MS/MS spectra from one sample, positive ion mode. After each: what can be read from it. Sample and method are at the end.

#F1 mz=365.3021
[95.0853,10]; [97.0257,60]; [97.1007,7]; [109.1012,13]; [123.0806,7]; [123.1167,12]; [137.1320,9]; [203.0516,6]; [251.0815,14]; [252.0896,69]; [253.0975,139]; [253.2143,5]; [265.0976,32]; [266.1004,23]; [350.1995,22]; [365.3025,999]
By mass alone: 137.1320 C10H17+, 123.1167 C9H15+, 109.1012 C8H13+, 95.0853 C7H11+. tR 24.9 min.

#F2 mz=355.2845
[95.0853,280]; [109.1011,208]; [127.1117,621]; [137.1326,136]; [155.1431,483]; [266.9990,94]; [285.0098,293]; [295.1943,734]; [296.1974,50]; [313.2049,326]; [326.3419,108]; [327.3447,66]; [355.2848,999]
Ion formula probably C21H39O4+. (p = 0.65). tR 25.0 min.
Assigned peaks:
- 355.2848: precursor
- 155.1431: C10H19O+
- 137.1326: C10H17+
- 127.1117: C8H15O+
- 109.1011: C8H13+
- 95.0853: C7H11+

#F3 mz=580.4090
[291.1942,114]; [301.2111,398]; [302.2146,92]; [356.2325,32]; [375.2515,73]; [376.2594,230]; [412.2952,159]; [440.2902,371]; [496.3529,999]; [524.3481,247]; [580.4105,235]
Ion formula probably C35H54N3O4+. (p = 0.61). tR 25.2 min.
Assigned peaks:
- 580.4105: precursor
- 524.3481: C31H46N3O4+ loss of C4H8
- 496.3529: C30H46N3O3+ loss of C5H8O
- 440.2902: C26H38N3O3+
- 412.2952: C25H38N3O2+
- 376.2594: C21H34N3O3+
- 301.2111: C15H29N2O4+

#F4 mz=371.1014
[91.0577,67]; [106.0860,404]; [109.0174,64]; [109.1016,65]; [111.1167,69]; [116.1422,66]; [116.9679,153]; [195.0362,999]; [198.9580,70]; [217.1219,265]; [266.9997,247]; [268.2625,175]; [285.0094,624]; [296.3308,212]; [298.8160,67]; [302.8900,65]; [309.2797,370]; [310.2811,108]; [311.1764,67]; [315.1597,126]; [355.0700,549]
Reads as siloxane background ion. A better scan would help confirm this. (p = 0.93). tR 25.2 min.

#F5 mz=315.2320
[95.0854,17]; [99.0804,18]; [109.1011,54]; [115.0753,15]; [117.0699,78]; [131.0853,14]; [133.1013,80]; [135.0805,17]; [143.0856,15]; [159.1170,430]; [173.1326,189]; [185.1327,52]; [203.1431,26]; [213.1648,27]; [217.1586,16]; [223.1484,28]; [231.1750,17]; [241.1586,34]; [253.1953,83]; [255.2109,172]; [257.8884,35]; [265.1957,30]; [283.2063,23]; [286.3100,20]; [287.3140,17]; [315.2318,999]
[M+H]+ of C21H30O2; a weak lead is Methyl dehydroabietate, COC(=O)C1(C)CCCC2(C)c3ccc(C(C)C)cc3CCC12 or something close to it. Likely class: Prenol lipids. (p = 0.52). tR 25.6 min.
Structure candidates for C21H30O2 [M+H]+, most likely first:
- 37% Methyl dehydroabietate, COC(=O)C1(C)CCCC2(C)c3ccc(C(C)C)cc3CCC12
- 6% Cc1c(C(C)C)ccc2c1CCC1C(C)(C(=O)O)CCCC21C
- 57% other
Assigned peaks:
- 315.2318: precursor
- 283.2063: C20H27O+ loss of CH4O
- 265.1957: C20H25+ loss of CH6O2
- 255.2109: C19H27+ loss of C2H4O2
- 253.1953: C19H25+ loss of C2H6O2
- 241.1586: C17H21O+ loss of C4H10O
- 203.1431: C14H19O+
- 185.1327: C14H17+
- 173.1326: C13H17+
- 159.1170: C12H15+
- 133.1013: C10H13+
- 117.0699: C9H9+
- 109.1011: C8H13+
- 99.0804: C6H11O+

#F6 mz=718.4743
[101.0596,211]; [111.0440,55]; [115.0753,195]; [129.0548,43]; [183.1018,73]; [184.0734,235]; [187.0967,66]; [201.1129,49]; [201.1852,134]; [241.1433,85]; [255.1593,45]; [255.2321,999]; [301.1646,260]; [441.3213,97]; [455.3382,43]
Likely formula C37H64O12 ([M+NH4]+, ion C37H68NO12+). (p = 0.73). tR 25.6 min.
Assigned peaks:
- 455.3382: C26H47O6+
- 441.3213: C25H45O6+
- 301.1646: C15H25O6+
- 255.2321: C16H31O2+
- 255.1593: C14H23O4+
- 241.1433: C13H21O4+
- 201.1852: C12H25O2+
- 201.1129: C10H17O4+
- 187.0967: C9H15O4+
- 184.0734: C9H12O4+•
- 183.1018: C10H15O3+
- 129.0548: C6H9O3+
- 115.0753: C6H11O2+
- 111.0440: C6H7O2+
- 101.0596: C5H9O2+

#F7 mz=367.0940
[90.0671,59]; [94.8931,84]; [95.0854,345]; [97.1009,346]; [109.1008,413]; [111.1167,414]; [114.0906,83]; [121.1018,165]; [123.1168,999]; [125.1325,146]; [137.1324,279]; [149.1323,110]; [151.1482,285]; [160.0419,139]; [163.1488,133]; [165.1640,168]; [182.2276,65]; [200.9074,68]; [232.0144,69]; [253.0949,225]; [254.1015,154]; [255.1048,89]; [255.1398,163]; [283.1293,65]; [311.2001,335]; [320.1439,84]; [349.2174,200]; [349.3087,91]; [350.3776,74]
By mass alone: 165.1640 C12H21+, 163.1488 C12H19+, 151.1482 C11H19+, 149.1323 C11H17+, 137.1324 C10H17+, 125.1325 C9H17+, 123.1168 C9H15+, 121.1018 C9H13+, 111.1167 C8H15+, 109.1008 C8H13+, 97.1009 C7H13+, 95.0854 C7H11+. tR 25.7 min.

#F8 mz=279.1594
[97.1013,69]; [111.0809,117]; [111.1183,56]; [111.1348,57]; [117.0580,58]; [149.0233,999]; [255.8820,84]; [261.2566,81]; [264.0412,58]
Likely formula C16H22O4 ([M+H]+, ion C16H23O4+). Likely class: Benzene and substituted derivatives. (p = 0.90). tR 25.9 min.
Structure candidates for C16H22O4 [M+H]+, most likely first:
- 21% Dibutyl phthalate, CCCCOC(=O)c1ccccc1C(=O)OCCCC
- 6% Octyl hydrogen phthalate, CCCCCCCCOC(=O)c1ccccc1C(=O)O
- 6% Diisobutyl phthalate, CC(C)COC(=O)c1ccccc1C(=O)OCC(C)C
- 67% other
Assigned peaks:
- 149.0233: C8H5O3+
- 111.0809: C7H11O+
- 97.1013: C7H13+

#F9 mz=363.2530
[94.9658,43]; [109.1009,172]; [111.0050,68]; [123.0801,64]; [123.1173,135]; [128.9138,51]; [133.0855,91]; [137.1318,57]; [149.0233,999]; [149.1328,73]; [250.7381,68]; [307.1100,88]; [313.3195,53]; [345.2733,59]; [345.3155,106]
Likely formula C22H34O4 ([M+H]+, ion C22H35O4+). (p = 0.85). tR 25.9 min.
Assigned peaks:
- 149.1328: C11H17+
- 149.0233: C8H5O3+
- 137.1318: C10H17+
- 123.1173: C9H15+
- 123.0801: C8H11O+
- 109.1009: C8H13+

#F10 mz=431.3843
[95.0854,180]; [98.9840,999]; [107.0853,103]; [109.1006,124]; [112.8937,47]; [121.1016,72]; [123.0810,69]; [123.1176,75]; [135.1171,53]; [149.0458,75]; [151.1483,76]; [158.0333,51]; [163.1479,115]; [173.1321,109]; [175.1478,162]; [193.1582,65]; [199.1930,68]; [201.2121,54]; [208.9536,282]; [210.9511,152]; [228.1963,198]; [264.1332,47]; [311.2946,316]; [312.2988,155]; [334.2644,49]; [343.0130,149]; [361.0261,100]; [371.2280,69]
By mass alone: 173.1321 C13H17+, 163.1479 C12H19+, 151.1483 C11H19+, 149.0458 C6H5N4O+, 135.1171 C10H15+, 123.0810 C8H11O+, 121.1016 C9H13+, 109.1006 C8H13+, 107.0853 C8H11+, 95.0854 C7H11+. tR 26.0 min.

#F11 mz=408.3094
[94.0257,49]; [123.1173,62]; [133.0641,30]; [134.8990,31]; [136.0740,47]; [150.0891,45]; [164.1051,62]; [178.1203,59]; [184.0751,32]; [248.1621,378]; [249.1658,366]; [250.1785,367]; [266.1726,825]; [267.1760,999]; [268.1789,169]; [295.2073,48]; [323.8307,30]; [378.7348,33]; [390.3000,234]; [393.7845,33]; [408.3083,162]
Neutral losses: H2O to 390.3000. By mass alone: 123.1173 C9H15+. tR 26.0 min.

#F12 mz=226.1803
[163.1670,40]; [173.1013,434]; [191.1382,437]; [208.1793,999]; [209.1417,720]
The ion is C13H24NO2+. A better scan would help confirm this. Some main peaks are unassigned, so the spectrum may be mixed. tR 26.1 min.

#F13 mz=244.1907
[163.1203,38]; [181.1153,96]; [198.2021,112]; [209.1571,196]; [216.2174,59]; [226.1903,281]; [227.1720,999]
Ion formula probably C13H26NO3+. A better scan would help confirm this. Some main peaks are unassigned, so the spectrum may be mixed. tR 26.1 min.

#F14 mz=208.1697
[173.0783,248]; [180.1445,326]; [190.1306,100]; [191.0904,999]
Ion formula probably C13H22NO+. A better scan would help confirm this. Some main peaks are unassigned, so the spectrum may be mixed. tR 26.2 min.

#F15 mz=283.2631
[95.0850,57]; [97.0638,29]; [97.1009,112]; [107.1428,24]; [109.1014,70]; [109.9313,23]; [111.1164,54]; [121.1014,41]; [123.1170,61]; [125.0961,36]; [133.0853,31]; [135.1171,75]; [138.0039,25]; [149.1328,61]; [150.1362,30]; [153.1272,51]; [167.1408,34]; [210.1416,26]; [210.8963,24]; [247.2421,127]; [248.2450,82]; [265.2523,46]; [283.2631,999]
Likely formula C18H34O2 ([M+H]+, ion C18H35O2+). (p = 0.71). tR 26.3 min.
Assigned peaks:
- 283.2631: precursor
- 265.2523: C18H33O+ loss of H2O
- 247.2421: C18H31+ loss of 2 H2O
- 153.1272: C10H17O+
- 149.1328: C11H17+
- 135.1171: C10H15+
- 125.0961: C8H13O+
- 123.1170: C9H15+
- 121.1014: C9H13+
- 111.1164: C8H15+
- 109.1014: C8H13+
- 97.1009: C7H13+
- 97.0638: C6H9O+
- 95.0850: C7H11+

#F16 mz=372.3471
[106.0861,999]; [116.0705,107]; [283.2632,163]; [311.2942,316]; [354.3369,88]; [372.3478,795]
[M+H]+ of C22H45NO3; a weak lead is N,N-bis(2-hydroxyethyl)octadecanamide, CCCCCCCCCCCCCCCCCC(=O)N(CCO)CCO or something close to it. Likely class: Fatty Acyls. (p = 0.52). tR 26.6 min.
Structure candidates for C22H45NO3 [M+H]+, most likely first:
- 41% N,N-bis(2-hydroxyethyl)octadecanamide, CCCCCCCCCCCCCCCCCC(=O)N(CCO)CCO
- 59% other
Assigned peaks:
- 372.3478: precursor
- 354.3369: C22H44NO2+ loss of H2O
- 311.2942: C20H39O2+ loss of C2H7NO
- 283.2632: C18H35O2+ loss of C4H11NO
- 116.0705: C5H10NO2+
- 106.0861: C4H12NO2+

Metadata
Species: Homo sapiens
Instrument: LTQ Orbitrap Velos
Time: 12 h
Method: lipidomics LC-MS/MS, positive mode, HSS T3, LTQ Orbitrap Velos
Treatment: mock infection (no virus)
Material: primary lung fibroblasts
Project: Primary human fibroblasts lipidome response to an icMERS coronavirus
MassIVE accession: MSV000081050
